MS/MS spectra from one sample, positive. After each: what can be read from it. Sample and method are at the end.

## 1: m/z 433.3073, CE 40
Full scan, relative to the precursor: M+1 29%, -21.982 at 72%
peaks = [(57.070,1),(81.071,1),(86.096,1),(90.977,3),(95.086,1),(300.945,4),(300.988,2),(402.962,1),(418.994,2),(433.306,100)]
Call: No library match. No confident formula. Fragments with one fitting formula: 95.086 C7H11+, 86.096 C5H12N+, 81.071 C6H9+, 57.070 C4H9+. Possible markers: 86.096 (leucine or isoleucine immonium). RT = 11.4 min

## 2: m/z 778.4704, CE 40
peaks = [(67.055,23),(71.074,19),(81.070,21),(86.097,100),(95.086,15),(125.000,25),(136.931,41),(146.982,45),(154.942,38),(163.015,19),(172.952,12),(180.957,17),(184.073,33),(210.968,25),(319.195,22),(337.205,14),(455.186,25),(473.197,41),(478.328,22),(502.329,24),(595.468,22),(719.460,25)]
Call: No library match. No confident formula. Fragments with one fitting formula: 95.086 C7H11+, 86.097 C5H12N+, 81.070 C6H9+, 67.055 C5H7+. The spectrum may be mixed. RT = 11.5 min

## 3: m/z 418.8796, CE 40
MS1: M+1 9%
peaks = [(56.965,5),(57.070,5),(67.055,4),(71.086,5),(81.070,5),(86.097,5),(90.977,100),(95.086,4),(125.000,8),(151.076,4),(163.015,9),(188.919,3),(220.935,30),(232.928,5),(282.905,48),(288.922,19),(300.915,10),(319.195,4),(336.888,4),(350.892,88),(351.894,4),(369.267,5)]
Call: Likely inorganic or metal-containing ion. Estimated probability 0.80. RT = 11.5 min

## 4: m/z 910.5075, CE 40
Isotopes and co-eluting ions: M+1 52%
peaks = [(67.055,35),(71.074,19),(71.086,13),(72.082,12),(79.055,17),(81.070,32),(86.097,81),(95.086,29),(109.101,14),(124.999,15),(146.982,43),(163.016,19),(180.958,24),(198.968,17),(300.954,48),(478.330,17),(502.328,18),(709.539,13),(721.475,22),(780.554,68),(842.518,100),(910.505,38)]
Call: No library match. No confident formula. Fragments with one fitting formula: 109.101 C8H13+, 95.086 C7H11+, 86.097 C5H12N+, 81.070 C6H9+, 79.055 C6H7+, 72.082 C4H10N+, 71.086 C5H11+, 67.055 C5H7+. RT = 11.5 min

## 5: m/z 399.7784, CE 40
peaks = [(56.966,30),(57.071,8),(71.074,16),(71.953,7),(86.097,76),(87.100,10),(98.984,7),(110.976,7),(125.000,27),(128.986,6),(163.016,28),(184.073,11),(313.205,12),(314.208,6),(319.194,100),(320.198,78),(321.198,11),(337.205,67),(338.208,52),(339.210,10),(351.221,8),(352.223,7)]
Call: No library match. No confident formula. Fragments with one fitting formula: 86.097 C5H12N+, 57.071 C4H9+. The spectrum may be mixed. RT = 11.4 min

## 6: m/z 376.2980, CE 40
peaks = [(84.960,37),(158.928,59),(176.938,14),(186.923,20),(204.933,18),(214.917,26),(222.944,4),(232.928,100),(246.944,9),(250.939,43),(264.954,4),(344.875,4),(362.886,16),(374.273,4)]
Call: Ion formula C22H43KNO+; adduct and structure open. Another ion of the same compound would help confirm this. Much of the strong signal is not assigned to this ion. The spectrum may be mixed. RT = 11.5 min

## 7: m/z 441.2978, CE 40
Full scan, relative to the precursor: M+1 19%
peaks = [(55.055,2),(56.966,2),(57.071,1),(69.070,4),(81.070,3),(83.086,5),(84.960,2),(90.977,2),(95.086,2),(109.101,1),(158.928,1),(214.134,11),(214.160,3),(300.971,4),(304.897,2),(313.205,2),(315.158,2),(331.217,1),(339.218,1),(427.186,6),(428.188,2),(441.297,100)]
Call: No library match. No confident formula. Fragments with one fitting formula: 109.101 C8H13+, 95.086 C7H11+, 83.086 C6H11+, 81.070 C6H9+, 69.070 C5H9+, 57.071 C4H9+, 55.055 C4H7+. RT = 11.5 min

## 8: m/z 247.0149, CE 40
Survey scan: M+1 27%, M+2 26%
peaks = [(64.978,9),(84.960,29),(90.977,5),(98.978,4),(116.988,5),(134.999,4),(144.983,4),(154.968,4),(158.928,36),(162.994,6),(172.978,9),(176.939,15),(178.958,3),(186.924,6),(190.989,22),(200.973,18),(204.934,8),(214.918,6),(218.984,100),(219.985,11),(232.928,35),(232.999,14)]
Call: Likely inorganic or metal-containing ion. Estimated probability 0.80. RT = 11.4 min

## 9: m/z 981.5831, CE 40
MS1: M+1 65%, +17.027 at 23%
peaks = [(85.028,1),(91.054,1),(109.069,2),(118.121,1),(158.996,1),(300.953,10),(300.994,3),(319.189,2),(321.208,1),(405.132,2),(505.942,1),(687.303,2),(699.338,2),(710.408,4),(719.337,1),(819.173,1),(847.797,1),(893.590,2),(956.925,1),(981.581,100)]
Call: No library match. No confident formula. Fragments with one fitting formula: 91.054 C7H7+, 85.028 C4H5O2+. RT = 11.5 min

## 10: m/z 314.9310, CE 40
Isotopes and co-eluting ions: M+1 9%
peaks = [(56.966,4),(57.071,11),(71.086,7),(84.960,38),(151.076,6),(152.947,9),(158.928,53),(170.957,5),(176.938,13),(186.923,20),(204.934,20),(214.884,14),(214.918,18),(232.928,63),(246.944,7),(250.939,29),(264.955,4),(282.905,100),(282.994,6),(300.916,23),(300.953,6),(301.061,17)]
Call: Likely inorganic or metal-containing ion. Estimated probability 0.80. RT = 11.5 min

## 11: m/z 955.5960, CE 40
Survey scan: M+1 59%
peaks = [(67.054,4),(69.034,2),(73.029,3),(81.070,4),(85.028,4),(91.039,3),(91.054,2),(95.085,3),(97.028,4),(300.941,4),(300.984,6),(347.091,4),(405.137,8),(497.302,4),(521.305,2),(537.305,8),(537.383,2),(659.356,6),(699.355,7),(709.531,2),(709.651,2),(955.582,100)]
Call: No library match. No confident formula. Fragments with one fitting formula: 95.085 C7H11+, 91.054 C7H7+, 91.039 C3H7O3+, 85.028 C4H5O2+, 81.070 C6H9+, 73.029 C3H5O2+, 69.034 C4H5O+, 67.054 C5H7+. Possible markers: 91.054 (benzyl or tropylium). RT = 11.5 min

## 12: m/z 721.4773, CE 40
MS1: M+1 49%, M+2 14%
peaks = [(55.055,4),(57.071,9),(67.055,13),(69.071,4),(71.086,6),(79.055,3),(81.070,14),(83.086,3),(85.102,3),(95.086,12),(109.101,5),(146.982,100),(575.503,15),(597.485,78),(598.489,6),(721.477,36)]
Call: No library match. Formula candidates: C39H71NaO8P+, score 0.43. Fragments with one fitting formula: 109.101 C8H13+, 95.086 C7H11+, 81.070 C6H9+, 71.086 C5H11+, 67.055 C5H7+, 57.071 C4H9+. RT = 11.4 min

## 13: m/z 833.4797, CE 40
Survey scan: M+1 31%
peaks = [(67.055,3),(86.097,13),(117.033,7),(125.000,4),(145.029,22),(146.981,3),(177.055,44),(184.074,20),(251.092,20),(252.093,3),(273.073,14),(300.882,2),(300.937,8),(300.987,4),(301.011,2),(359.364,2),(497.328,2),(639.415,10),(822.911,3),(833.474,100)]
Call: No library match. No confident formula. Fragments with one fitting formula: 86.097 C5H12N+, 67.055 C5H7+. RT = 11.5 min

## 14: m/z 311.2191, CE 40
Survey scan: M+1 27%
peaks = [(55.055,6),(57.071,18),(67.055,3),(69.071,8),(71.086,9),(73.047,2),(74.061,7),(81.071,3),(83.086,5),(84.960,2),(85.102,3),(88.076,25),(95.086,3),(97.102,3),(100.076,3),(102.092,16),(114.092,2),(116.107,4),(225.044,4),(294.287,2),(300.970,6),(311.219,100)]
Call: Ion formula probably C16H32NaO4+. RT = 11.4 min

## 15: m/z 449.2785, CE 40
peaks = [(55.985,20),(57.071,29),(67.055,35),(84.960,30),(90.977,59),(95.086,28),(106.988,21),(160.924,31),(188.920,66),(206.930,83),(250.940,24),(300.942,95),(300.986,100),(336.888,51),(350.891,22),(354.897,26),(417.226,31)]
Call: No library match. No confident formula. Fragments with one fitting formula: 95.086 C7H11+, 67.055 C5H7+, 57.071 C4H9+. The spectrum may be mixed. RT = 11.5 min

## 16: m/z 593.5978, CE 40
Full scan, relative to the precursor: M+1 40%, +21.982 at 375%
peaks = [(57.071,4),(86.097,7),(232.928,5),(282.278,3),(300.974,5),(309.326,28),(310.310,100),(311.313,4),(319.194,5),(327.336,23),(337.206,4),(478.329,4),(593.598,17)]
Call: Likely CCCCCCCCCCCCCCCCCC(=O)NCCNC(=O)CCCCCCCCCCCCCCCCC or a close isomer (C38H76N2O2, [M+H]+). Estimated probability 0.72. RT = 11.5 min.
Peak assignments: 593.598 precursor | 327.336 C20H43N2O+ | 310.310 C20H40NO+ | 309.326 C20H41N2+ | 86.097 C5H12N+
Chance of each structure for C38H76N2O2 [M+H]+: CCCCCCCCCCCCCCCCCC(=O)NCCNC(=O)CCCCCCCCCCCCCCCCC (0.72) | none of these (0.28)

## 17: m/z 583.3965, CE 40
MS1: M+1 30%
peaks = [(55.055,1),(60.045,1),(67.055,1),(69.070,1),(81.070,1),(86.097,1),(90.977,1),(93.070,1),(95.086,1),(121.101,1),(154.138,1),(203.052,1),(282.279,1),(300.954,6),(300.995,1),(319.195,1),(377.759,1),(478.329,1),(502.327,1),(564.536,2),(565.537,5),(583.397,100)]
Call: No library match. No confident formula. Fragments with one fitting formula: 121.101 C9H13+, 95.086 C7H11+, 93.070 C7H9+, 86.097 C5H12N+, 81.070 C6H9+, 69.070 C5H9+, 67.055 C5H7+, 60.045 C2H6NO+, 55.055 C4H7+. RT = 11.5 min

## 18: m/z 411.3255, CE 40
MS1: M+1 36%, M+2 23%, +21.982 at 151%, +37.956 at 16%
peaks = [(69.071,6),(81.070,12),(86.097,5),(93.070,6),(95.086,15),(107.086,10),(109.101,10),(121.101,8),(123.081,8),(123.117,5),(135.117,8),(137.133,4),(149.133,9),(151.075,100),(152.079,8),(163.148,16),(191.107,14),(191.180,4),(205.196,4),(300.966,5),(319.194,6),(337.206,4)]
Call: [M+H]+ of C28H42O2; a weak lead is beta-Tocotrienol, CC(C)=CCCC(C)=CCCC(C)=CCCC1(C)CCc2c(C)c(O)cc(C)c2O1 or something close to it. Estimated probability 0.51. RT = 11.4 min.
Peak assignments: 205.196 C15H25+ | 191.180 C14H23+ | 191.107 C12H15O2+ | 163.148 C12H19+ | 151.075 C9H11O2+ | 149.133 C11H17+ | 137.133 C10H17+ | 135.117 C10H15+ | 123.117 C9H15+ | 123.081 C8H11O+ | 121.101 C9H13+ | 109.101 C8H13+ | 107.086 C8H11+ | 95.086 C7H11+ | 93.070 C7H9+ | 81.070 C6H9+ | 69.071 C5H9+
Chance of each structure for C28H42O2 [M+H]+: beta-Tocotrienol, CC(C)=CCCC(C)=CCCC(C)=CCCC1(C)CCc2c(C)c(O)cc(C)c2O1 (0.28) | gamma-Tocotrienol, CC(C)=CCCC(C)=CCCC(C)=CCCC1(C)CCc2cc(O)c(C)c(C)c2O1 (0.11) | CC(C)=CCCC(C)=CCCC(C)=CCCC1(C)CCc2c(cc(C)c(O)c2C)O1 (0.06) | CC(C)=CCCC(C)=CCCC(C)=CCCC1(C)CCc2cc(C)c(C)c(O)c2O1 (0.05) | 2,3-dimethyl-6-geranylgeranyl-1,4-benzoquinol, CC(C)=CCCC(C)=CCCC(C)=CCCC(C)=CCc1cc(O)c(C)c(C)c1O (0.03) | none of these (0.47)

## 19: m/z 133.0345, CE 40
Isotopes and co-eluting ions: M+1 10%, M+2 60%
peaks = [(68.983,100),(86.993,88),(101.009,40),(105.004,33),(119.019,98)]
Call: Reads as magnesium adduct ion (MgC3H9O4+). Estimated probability 0.97. RT = 11.5 min

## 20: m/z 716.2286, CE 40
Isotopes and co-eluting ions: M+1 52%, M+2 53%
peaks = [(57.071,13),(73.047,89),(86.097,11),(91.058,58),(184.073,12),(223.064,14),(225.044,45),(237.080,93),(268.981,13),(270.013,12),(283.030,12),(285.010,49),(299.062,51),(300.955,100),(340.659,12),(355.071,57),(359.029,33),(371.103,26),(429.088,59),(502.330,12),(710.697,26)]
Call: Likely siloxane background ion. Estimated probability 0.95. RT = 11.5 min

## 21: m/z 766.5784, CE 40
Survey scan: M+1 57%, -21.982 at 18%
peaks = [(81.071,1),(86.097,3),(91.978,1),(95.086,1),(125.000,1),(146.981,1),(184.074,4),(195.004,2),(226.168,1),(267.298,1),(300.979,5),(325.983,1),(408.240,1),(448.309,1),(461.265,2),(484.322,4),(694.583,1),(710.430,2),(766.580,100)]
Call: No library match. No confident formula. Fragments with one fitting formula: 95.086 C7H11+, 86.097 C5H12N+, 81.071 C6H9+. RT = 11.4 min

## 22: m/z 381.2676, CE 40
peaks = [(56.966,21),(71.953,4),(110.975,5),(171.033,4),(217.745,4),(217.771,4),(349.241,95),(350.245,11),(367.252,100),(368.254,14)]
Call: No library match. Formula candidates: C19H41O5S+, score 0.24. Losses from the precursor: CH4O to 349.241. The spectrum may be mixed. RT = 11.4 min

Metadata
Sample origin: Triticum aestivum
Instrument: Thermo Q Exactive HF-X Orbitrap
Method: positive polarity, C18
Extract: 80% methanol
Strain: Zhengmai 7698
Material: grain
Sample: cultivar: ZM7698; sample source: wheat grains
Dataset: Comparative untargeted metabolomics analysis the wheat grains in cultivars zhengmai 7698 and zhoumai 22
